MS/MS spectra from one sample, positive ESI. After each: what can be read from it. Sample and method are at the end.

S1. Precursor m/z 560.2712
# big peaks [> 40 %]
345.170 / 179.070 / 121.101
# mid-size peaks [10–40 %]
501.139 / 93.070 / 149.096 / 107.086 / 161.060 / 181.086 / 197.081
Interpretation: Ion formula probably C26H42NO12+. Elutes at 5.0 min.
Fragment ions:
  m/z 93.070 C7H9+
  m/z 107.086 C8H11+
  m/z 121.101 C9H13+
  m/z 149.096 C10H13O+
  m/z 161.060 C10H9O2+
  m/z 179.070 C10H11O3+
  m/z 181.086 C10H13O3+
  m/z 197.081 C10H13O4+
Ranked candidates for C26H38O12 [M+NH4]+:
  CC(=CCO)CCC=C(C)C(=O)OCC1OC(OC2OC=C(C(=O)O)C3CCC(C)(O)C23)C(O)C(O)C1O 0.17
  C=CC(C)(O)CCC=C(C)C(=O)OCC1OC(OC2OC=C(C(=O)O)C3CCC(C)(O)C23)C(O)C(O)C1O 0.05
  CC(=CCO)CCC=C(C)C(=O)OC1(C)CCC2(O)C(C=O)=COC(OC3OC(CO)C(O)C(O)C3O)C12 0.04
  none of these 0.74

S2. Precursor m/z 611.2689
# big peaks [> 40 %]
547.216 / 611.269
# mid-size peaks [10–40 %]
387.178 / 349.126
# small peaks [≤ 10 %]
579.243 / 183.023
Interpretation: Ion formula probably C30H43O13+. Another ion of the same compound would help confirm this. Elutes at 5.0 min.

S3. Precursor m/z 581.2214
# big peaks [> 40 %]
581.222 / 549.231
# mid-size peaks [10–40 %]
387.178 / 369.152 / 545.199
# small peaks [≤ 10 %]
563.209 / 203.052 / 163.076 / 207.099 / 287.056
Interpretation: C26H38NaO13+; most likely C26H38O13 as [M+Na]+. No structure assigned. Elutes at 5.0 min.
Fragment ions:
  m/z 163.076 C10H11O2+
  m/z 207.099 C10H16NaO3+
  m/z 287.056 C15H11O6+
  m/z 369.152 C16H26NaO8+
  m/z 387.178 C20H28NaO6+ (loss of C6H10O7)
  m/z 563.209 C26H36NaO12+ (loss of H2O)
  m/z 581.222 C26H38NaO13+ (precursor)

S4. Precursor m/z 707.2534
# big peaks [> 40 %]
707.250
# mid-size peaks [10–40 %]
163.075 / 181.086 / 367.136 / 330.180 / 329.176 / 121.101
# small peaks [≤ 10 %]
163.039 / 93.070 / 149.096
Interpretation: C32H44NaO16+; most likely C32H44O16 as [M+Na]+. No structure assigned. Elutes at 5.0 min.
Fragment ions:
  m/z 93.070 C7H9+
  m/z 121.101 C9H13+
  m/z 149.096 C10H13O+
  m/z 163.039 C9H7O3+
  m/z 163.075 C10H11O2+
  m/z 181.086 C10H13O3+
  m/z 329.176 C20H25O4+
  m/z 330.180 C18H27NaO4+•
  m/z 367.136 C16H24NaO8+
  m/z 707.250 C32H44NaO16+ (precursor)

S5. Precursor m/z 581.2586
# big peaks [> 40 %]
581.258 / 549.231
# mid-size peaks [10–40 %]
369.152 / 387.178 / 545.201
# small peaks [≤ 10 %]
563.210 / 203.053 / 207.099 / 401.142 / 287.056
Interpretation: Ion formula C29H41O12+; adduct and structure open. A better scan would help confirm this. Elutes at 5.1 min.

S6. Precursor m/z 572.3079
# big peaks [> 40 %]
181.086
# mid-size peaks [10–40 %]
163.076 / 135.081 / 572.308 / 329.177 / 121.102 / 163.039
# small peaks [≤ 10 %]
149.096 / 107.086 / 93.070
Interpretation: C28H46NO11+; most likely C28H42O11 as [M+NH4]+. No structure assigned. Elutes at 5.1 min.
Fragment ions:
  m/z 93.070 C7H9+
  m/z 107.086 C8H11+
  m/z 121.102 C9H13+
  m/z 135.081 C9H11O+
  m/z 149.096 C10H13O+
  m/z 163.039 C9H7O3+
  m/z 163.076 C10H11O2+
  m/z 181.086 C10H13O3+
  m/z 572.308 C28H46NO11+ (precursor)

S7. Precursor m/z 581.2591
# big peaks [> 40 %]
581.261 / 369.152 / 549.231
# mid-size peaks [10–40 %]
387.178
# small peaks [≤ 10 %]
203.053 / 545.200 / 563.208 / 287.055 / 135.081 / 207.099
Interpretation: Ion formula C29H41O12+; adduct and structure open. A better scan would help confirm this. Elutes at 5.1 min.

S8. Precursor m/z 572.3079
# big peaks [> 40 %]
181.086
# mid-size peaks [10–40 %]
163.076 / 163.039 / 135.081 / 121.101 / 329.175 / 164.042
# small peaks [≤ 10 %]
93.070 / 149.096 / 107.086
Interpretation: C28H46NO11+; most likely C28H42O11 as [M+NH4]+. No structure assigned. Elutes at 5.1 min.
Fragment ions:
  m/z 93.070 C7H9+
  m/z 107.086 C8H11+
  m/z 121.101 C9H13+
  m/z 135.081 C9H11O+
  m/z 149.096 C10H13O+
  m/z 163.039 C9H7O3+
  m/z 163.076 C10H11O2+
  m/z 181.086 C10H13O3+

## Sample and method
Organism or sample type: Penstemon hirsutus
Instrument: Orbitrap Fusion
Material: flower
Setting: botanical garden, adult live plants
Data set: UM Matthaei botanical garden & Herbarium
